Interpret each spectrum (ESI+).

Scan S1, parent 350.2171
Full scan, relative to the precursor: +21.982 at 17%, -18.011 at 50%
[74.0967,100] [C4H12N+]
[97.0645,70] [C6H9O+]
[111.0807,65] [C7H11O+]
[72.9138,59]
[134.0355,54] [C8H6O2+•]
[151.9287,52]
Result: Composition C16H32NO7+; not identified further. A better scan would help confirm this. It comes off at 136 s. Energy setting: 30.

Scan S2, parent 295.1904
[123.1169,100] [C9H15+]
[109.1010,37] [C8H13+]
[151.1483,20] [C11H19+]
[97.0647,19] [C6H9O+]
[277.2146,17]
[79.1038,16]
[127.1118,15] [C8H15O+]
[137.0970,15]
Result: Tentative composition C17H27O4+. The spectrum may be mixed. It comes off at 136 s. Energy setting: 30.

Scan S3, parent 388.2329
[88.1120,100] [C5H14N+]
[269.2462,43] [C17H33O2+]
[332.1308,33]
[59.0605,26]
[220.1541,24] [C10H22NO4+]
[109.1012,24] [C8H13+]
[50.9542,23]
Result: Tentative composition C19H34NO7+. Another ion of the same compound would help confirm this. The spectrum may be mixed. It comes off at 136 s. Energy setting: 30.

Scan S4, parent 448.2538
[88.1121,100] [C5H14N+]
[85.0284,38] [C4H5O2+]
[60.0812,22] [C3H10N+]
Result: Composition C21H38NO9+; not identified further. A better scan would help confirm this. The spectrum may be mixed. It comes off at 136 s. Energy setting: 30.

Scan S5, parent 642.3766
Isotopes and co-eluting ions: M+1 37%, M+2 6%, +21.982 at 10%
[184.0731,100] [C5H15NO4P+]
[642.3755,2] [C33H57NO9P+ (precursor)]
[185.0761,2]
[125.0001,2]
Result: Tentative composition C33H57NO9P+. It comes off at 136 s. Energy setting: 30.

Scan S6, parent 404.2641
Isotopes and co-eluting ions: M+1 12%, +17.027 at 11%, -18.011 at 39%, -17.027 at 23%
[88.1119,100] [C5H14N+]
[99.0443,43] [C5H7O2+]
[101.0599,41] [C5H9O2+]
[67.0302,36]
[294.2712,36]
Result: Tentative composition C20H38NO7+. A better scan would help confirm this. It comes off at 137 s. Energy setting: 30.

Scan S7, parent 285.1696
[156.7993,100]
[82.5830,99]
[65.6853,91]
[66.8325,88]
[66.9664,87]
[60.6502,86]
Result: Tentative composition C15H25O5+. A better scan would help confirm this. Some main peaks are unassigned, so the spectrum may be mixed. The spectrum may be mixed. It comes off at 137 s. Energy setting: 30.

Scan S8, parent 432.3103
[432.3108,100] [C26H42NO4+ (precursor)]
[119.0855,69] [C9H11+]
[88.1120,61] [C5H14N+]
[135.0808,34] [C9H11O+]
[210.2214,23] [C14H28N+]
[99.0440,21] [C5H7O2+]
[67.9172,14]
[74.9762,14]
Result: Tentative composition C26H42NO4+. The spectrum may be mixed. It comes off at 137 s. Energy setting: 30.

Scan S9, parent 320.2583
[62.0598,100] [C2H8NO+]
[320.2580,39] [C20H34NO2+ (precursor)]
[97.0646,33] [C6H9O+]
[113.0602,30] [C6H9O2+]
[111.1163,26] [C8H15+]
[121.1003,23] [C9H13+]
[70.0786,19]
Result: Composition C20H34NO2+; not identified further. The spectrum may be mixed. It comes off at 137 s. Energy setting: 30.

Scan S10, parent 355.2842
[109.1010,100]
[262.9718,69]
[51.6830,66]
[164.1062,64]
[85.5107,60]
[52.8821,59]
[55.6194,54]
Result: Tentative composition C21H39O4+. A better scan would help confirm this. Some main peaks are unassigned, so the spectrum may be mixed. The spectrum may be mixed. It comes off at 137 s. Energy setting: 30.

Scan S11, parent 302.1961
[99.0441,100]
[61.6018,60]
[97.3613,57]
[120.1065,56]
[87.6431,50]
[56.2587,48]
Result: Tentative composition C15H28NO5+. A better scan would help confirm this. Some main peaks are unassigned, so the spectrum may be mixed. The spectrum may be mixed. It comes off at 138 s. Energy setting: 30.

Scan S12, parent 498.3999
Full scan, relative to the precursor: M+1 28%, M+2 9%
[133.0860,100] [C6H13O3+]
[85.1012,97] [C6H13+]
[89.0597,94] [C4H9O2+]
[71.0856,62] [C5H11+]
[57.0699,58] [C4H9+]
[177.1119,46] [C8H17O4+]
[83.0856,41] [C6H11+]
[88.1118,41]
[157.8114,24]
[218.7826,22]
[129.9920,22]
Result: Tentative composition C25H56NO8+. Likely class: Organooxygen compounds. It comes off at 138 s. Energy setting: 30.

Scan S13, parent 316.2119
[316.2113,100] [C16H30NO5+ (precursor)]
[102.0912,73] [C5H12NO+]
[111.0442,55] [C6H7O2+]
[216.1220,42] [C10H18NO4+]
[113.0597,31] [C6H9O2+]
[123.0802,31] [C8H11O+]
[123.1162,30] [C9H15+]
Result: Tentative composition C16H30NO5+. The spectrum may be mixed. It comes off at 138 s. Energy setting: 30.
Ranked candidates for C16H29NO5 [M+H]+: COC(=O)CCC(=O)OCCN1C(C)(C)CC(O)CC1(C)C, p=0.46; something else, p=0.54

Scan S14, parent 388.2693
[88.1118,100] [C5H14N+]
[269.2462,32] [C17H33O2+]
[332.1383,24]
[59.0839,23]
[272.9447,19]
[343.9519,19]
[352.0012,18]
Result: Tentative composition C20H38NO6+. The spectrum may be mixed. It comes off at 138 s. Energy setting: 30.
Ranked candidates for C20H34O6 [M+NH4]+: TXB2, CCCCCC(O)C=CC1OC(O)CC(O)C1CC=CCCCC(=O)O, p=0.10; something else, p=0.90

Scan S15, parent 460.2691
[119.0852,100] [C9H11+]
[88.1120,35] [C5H14N+]
[135.0802,25] [C9H11O+]
[99.0439,20] [C5H7O2+]
[102.0913,20] [C5H12NO+]
[202.1079,14] [C9H16NO4+]
[210.9813,13]
Result: Tentative composition C26H38NO6+. A better scan would help confirm this. The spectrum may be mixed. It comes off at 138 s. Energy setting: 30.

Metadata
Instrument: Thermo Orbitrap ID-X Tribrid
Method: positive mode lipidomics, C18
Run type: pooled QC
Sample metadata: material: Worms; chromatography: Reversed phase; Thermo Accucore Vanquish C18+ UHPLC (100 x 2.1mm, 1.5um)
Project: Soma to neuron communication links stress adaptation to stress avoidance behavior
